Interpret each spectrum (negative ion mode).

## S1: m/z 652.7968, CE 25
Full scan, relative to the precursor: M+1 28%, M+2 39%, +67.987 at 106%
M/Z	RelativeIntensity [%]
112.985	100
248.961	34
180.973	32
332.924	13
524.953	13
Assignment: Reads as inorganic or metal-containing ion. A better scan would help confirm this. It comes off at 1.0 min.

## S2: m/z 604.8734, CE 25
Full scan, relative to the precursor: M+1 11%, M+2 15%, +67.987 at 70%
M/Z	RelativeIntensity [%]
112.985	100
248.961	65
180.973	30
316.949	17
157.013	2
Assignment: Reads as inorganic or metal-containing ion. It comes off at 0.9 min.

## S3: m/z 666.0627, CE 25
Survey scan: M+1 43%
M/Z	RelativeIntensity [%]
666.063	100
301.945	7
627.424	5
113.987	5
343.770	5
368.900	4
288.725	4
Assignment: Reads as inorganic or metal-containing ion. It comes off at 1.2 min.

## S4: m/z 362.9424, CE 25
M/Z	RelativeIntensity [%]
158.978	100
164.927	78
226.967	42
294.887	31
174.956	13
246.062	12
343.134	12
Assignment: Reads as inorganic or metal-containing ion. The spectrum may be mixed. It comes off at 1.2 min.

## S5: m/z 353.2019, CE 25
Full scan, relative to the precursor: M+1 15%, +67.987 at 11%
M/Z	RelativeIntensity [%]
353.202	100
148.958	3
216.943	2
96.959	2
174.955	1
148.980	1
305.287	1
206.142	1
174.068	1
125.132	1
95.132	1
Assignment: Tentative composition C16H33O6S-. This ion alone may not settle the call. It comes off at 1.2 min.

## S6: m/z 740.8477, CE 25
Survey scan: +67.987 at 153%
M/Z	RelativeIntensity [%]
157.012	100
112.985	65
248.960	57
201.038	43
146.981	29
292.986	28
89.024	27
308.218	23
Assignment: Reads as salt cluster ion (C11H11O22Na9K-). A better scan would help confirm this. It comes off at 0.9 min.

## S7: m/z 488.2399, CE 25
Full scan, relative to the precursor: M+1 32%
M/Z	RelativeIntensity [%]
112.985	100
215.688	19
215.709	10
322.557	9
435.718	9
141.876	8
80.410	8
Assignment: Tentative composition C23H35N3NaO7-. This ion alone may not settle the call. It comes off at 1.1 min.

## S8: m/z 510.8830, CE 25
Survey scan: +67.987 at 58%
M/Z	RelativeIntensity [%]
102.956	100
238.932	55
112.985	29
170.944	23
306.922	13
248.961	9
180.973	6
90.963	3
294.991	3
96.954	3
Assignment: Reads as inorganic or metal-containing ion. It comes off at 0.9 min.

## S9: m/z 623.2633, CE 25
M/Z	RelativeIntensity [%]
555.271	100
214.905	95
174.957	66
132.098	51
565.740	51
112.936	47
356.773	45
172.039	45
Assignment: Tentative composition C29H45NaO11P-. This ion alone may not settle the call. Much of the strong signal is not assigned to this ion. It comes off at 1.3 min.

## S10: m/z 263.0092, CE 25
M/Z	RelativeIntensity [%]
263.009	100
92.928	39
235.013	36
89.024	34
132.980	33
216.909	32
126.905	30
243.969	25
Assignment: Reads as inorganic or metal-containing ion. It comes off at 1.1 min.

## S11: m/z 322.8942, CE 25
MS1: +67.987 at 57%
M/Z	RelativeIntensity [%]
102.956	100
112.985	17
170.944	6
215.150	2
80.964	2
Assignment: Reads as inorganic or metal-containing ion. It comes off at 0.9 min.

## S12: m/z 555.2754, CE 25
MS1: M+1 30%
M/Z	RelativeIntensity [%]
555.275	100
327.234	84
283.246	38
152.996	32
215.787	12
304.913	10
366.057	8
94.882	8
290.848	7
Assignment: Likely the lipid LPG 22:6 (C28H45O9P, [M-H]-). A better scan would help confirm this. It comes off at 1.2 min.
Assigned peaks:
555.275 C28H44O9P- precursor
327.234 C22H31O2-
152.996 C3H6O5P-

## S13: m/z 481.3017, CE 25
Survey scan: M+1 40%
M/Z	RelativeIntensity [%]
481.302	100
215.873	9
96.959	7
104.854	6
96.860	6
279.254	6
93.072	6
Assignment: Tentative composition C27H45O5S-. It comes off at 1.1 min.

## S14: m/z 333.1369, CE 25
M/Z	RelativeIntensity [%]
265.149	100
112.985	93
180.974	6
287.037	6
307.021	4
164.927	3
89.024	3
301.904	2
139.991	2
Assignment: Tentatively Dodecyl sulfate, CCCCCCCCCCCCOS(=O)(=O)O or a related isomer (C12H26O4S, [M-H+HCOONa]-). Class: Organic sulfuric acids and derivatives. This ion alone may not settle the call. The spectrum may be mixed. It comes off at 1.1 min.
Assigned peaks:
265.149 C12H25O4S- (CHNaO2 lost)

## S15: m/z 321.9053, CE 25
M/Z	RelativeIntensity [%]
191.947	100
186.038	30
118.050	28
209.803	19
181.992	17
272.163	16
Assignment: Reads as inorganic or metal-containing ion. It comes off at 1.3 min.

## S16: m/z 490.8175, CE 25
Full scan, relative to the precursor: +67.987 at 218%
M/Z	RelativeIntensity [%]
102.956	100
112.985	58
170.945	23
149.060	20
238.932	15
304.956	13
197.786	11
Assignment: Reads as inorganic or metal-containing ion. It comes off at 0.9 min.

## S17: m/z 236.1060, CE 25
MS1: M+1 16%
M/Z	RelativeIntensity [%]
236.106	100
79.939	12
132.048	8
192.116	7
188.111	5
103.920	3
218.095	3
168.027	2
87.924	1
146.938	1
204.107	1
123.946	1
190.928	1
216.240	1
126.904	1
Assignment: Precursor loses H2O to 218.095, CO2 to 192.116. It comes off at 1.1 min.

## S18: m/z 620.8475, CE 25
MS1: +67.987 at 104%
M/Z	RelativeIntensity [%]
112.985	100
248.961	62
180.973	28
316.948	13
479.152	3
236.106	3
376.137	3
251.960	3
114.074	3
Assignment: Reads as inorganic or metal-containing ion. It comes off at 0.9 min.

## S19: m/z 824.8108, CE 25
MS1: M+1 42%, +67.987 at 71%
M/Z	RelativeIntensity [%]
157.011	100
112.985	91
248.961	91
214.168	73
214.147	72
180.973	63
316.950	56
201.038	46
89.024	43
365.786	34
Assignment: Reads as salt cluster ion (C12H12O24Na9K2-). A better scan would help confirm this. It comes off at 0.9 min.

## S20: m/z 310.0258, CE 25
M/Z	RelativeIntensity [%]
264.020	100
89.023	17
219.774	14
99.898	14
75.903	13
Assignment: Precursor loses CH2O2 to 264.020. The spectrum may be mixed. It comes off at 1.2 min.

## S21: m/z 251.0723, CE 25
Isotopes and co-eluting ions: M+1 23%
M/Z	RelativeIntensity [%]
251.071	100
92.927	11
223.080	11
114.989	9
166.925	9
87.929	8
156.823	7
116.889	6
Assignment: Tentative composition C16H11O3-. It comes off at 1.0 min.

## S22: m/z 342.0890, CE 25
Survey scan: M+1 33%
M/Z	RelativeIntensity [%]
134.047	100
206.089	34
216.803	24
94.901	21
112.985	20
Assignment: No confident match or formula. It comes off at 0.9 min.

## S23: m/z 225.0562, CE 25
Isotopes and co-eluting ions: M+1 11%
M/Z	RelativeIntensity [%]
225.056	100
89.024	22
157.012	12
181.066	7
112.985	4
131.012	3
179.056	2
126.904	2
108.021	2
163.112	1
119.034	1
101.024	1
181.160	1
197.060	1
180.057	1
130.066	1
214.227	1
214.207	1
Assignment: Precursor loses CO2 to 181.066. It comes off at 0.9 min.

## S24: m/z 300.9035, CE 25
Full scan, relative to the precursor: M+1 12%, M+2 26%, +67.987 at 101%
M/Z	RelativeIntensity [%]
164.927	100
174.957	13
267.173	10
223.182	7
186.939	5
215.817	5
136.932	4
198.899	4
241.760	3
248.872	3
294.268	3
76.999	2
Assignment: Reads as inorganic or metal-containing ion. It comes off at 1.2 min.

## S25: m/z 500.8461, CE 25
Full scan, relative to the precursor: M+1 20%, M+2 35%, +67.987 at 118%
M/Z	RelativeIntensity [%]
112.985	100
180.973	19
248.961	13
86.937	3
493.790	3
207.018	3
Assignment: Reads as inorganic or metal-containing ion. It comes off at 0.9 min.

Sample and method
Sample origin: Homo sapiens
Acquired on: ABI Sciex 6600 TripleTOF
Sample metadata: material: Cultured cells; strain: PLC/PRF/5 (PLC) hepatocellular carcinoma cell line; genotype: wild type; chromatography: HILIC; ACQUITY UPLC BEH Amide (100 x 2.1mm,1.7um)
Data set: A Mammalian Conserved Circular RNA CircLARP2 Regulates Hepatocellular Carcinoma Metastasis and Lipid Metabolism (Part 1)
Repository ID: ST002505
